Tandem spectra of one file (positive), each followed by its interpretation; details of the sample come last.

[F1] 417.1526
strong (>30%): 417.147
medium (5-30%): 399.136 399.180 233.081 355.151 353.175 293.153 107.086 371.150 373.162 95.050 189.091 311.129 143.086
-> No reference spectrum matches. Formula: undetermined. By mass alone: 143.086 C11H11+, 107.086 C8H11+, 95.050 C6H7O+. tR 314 s.

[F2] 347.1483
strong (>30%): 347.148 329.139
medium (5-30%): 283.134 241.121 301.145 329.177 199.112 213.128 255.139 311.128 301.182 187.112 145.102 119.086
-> Likely formula C19H22O6 ([M+H]+, ion C19H23O6+). Confidence 0.79. tR 312 s.
Annotated peaks: 119.086 C9H11+; 145.102 C11H13+; 187.112 C13H15O+; 199.112 C14H15O+; 213.128 C15H17O+; 255.139 C17H19O2+; 283.134 C18H19O3+; 301.145 C18H21O4+; 311.128 C19H19O4+; 329.139 C19H21O5+; 347.148 C19H23O6+ (precursor)

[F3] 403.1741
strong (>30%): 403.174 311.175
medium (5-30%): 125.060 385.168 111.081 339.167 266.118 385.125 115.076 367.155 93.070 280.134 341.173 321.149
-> Best ion formula, uncertain: C22H27O7+. Confidence 0.84. tR 315 s.
Annotated peaks: 93.070 C7H9+; 111.081 C7H11O+; 115.076 C6H11O2+; 125.060 C7H9O2+; 321.149 C21H21O3+; 367.155 C22H23O5+; 403.174 C22H27O7+ (precursor)

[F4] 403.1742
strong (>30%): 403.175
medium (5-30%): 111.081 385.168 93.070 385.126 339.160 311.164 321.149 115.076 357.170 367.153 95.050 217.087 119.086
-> Likely formula C22H26O7 ([M+H]+, ion C22H27O7+). Confidence 0.72. tR 310 s.
Annotated peaks: 93.070 C7H9+; 95.050 C6H7O+; 111.081 C7H11O+; 115.076 C6H11O2+; 119.086 C9H11+; 217.087 C13H13O3+; 311.164 C20H23O3+; 321.149 C21H21O3+; 339.160 C21H23O4+; 357.170 C21H25O5+; 367.153 C22H23O5+; 403.175 C22H27O7+ (precursor)

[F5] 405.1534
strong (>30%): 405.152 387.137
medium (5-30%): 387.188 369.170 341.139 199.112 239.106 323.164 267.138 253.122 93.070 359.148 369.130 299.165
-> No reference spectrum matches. Formula: undetermined. Precursor loses CH2O2 to 359.148, CH2O2 + H2O to 341.139. By mass alone: 93.070 C7H9+. tR 309 s.

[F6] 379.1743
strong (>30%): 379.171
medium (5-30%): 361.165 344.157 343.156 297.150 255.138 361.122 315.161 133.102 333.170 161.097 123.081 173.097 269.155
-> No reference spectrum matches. Formula: undetermined. Precursor loses H2O to 361.165, CH2O2 to 333.170. By mass alone: 133.102 C10H13+, 123.081 C8H11O+. tR 322 s.

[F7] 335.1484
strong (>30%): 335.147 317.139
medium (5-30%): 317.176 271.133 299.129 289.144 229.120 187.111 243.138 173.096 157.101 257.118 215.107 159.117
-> Likely formula C18H22O6 ([M+H]+, ion C18H23O6+). Confidence 0.73. tR 308 s.
Annotated peaks: 157.101 C12H13+; 159.117 C12H15+; 173.096 C12H13O+; 187.111 C13H15O+; 215.107 C14H15O2+; 243.138 C16H19O2+; 257.118 C16H17O3+; 271.133 C17H19O3+; 289.144 C17H21O4+; 299.129 C18H19O4+; 317.139 C18H21O5+; 335.147 C18H23O6+ (precursor)

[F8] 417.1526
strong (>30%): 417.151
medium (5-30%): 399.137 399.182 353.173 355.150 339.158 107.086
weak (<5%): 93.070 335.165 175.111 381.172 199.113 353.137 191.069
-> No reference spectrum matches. Formula: undetermined. Precursor loses CH2O2 + H2O to 353.137. By mass alone: 107.086 C8H11+, 93.070 C7H9+. tR 320 s.

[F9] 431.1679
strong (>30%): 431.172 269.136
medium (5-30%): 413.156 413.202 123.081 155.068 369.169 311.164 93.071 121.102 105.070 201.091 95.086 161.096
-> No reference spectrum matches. Formula: undetermined. By mass alone: 123.081 C8H11O+, 121.102 C9H13+, 105.070 C8H9+, 95.086 C7H11+, 93.071 C7H9+. tR 313 s.

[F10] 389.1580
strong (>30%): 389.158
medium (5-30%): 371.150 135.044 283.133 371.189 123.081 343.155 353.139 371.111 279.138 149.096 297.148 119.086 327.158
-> Best ion formula, uncertain: C21H25O7+. Confidence 0.58. tR 308 s.
Annotated peaks: 119.086 C9H11+; 123.081 C8H11O+; 135.044 C8H7O2+; 149.096 C10H13O+; 279.138 C19H19O2+; 283.133 C18H19O3+; 297.148 C19H21O3+; 343.155 C20H23O5+; 353.139 C21H21O5+; 371.150 C21H23O6+; 389.158 C21H25O7+ (precursor)

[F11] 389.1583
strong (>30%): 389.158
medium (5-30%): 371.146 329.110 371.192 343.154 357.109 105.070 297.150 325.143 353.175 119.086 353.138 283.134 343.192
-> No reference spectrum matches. Formula: undetermined. Precursor loses 2 H2O to 353.138, CH2O2 to 343.154, CH2O2 + H2O to 325.143. By mass alone: 119.086 C9H11+, 105.070 C8H9+. tR 315 s.

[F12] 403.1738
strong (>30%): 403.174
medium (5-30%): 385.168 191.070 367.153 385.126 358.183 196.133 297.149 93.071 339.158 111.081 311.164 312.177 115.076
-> Best ion formula, uncertain: C22H27O7+. Confidence 0.81. tR 322 s.
Annotated peaks: 93.071 C7H9+; 111.081 C7H11O+; 115.076 C6H11O2+; 191.070 C11H11O3+; 297.149 C19H21O3+; 311.164 C20H23O3+; 403.174 C22H27O7+ (precursor)

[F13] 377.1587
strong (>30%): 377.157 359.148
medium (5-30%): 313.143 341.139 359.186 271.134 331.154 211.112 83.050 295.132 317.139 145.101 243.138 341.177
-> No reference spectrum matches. Formula: undetermined. Precursor loses 2 H2O to 341.139, CH2O2 to 331.154, C2H4O2 to 317.139, CH2O2 + H2O to 313.143. By mass alone: 145.101 C11H13+, 83.050 C5H7O+. tR 311 s.

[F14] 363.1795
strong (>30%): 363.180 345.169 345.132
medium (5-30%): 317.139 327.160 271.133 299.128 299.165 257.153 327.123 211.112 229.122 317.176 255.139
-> Likely formula C20H26O6 ([M+H]+, ion C20H27O6+). Confidence 0.88. tR 316 s.
Annotated peaks: 211.112 C15H15O+; 229.122 C15H17O2+; 255.139 C17H19O2+; 257.153 C17H21O2+; 271.133 C17H19O3+; 299.128 C18H19O4+; 299.165 C19H23O3+; 317.139 C18H21O5+; 317.176 C19H25O4+; 327.160 C20H23O4+; 345.169 C20H25O5+; 363.180 C20H27O6+ (precursor)

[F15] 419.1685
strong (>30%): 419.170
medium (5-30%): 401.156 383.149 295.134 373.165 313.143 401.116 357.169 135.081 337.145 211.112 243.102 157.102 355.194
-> Best ion formula, uncertain: C22H27O8+. A better scan would help confirm this. Confidence 0.89. tR 312 s.
Annotated peaks: 135.081 C9H11O+; 157.102 C12H13+; 211.112 C15H15O+; 243.102 C15H15O3+; 295.134 C19H19O3+; 313.143 C19H21O4+; 337.145 C21H21O4+; 357.169 C21H25O5+; 373.165 C21H25O6+; 383.149 C22H23O6+; 419.170 C22H27O8+ (precursor)

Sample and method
Source given for the study: environmental samples
Mass spectrometer: Q Exactive
Preparation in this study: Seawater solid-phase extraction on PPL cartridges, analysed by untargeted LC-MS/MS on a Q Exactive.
Sample metadata: extract: PPL solid-phase extraction; material: coastal sea water DOM
Project: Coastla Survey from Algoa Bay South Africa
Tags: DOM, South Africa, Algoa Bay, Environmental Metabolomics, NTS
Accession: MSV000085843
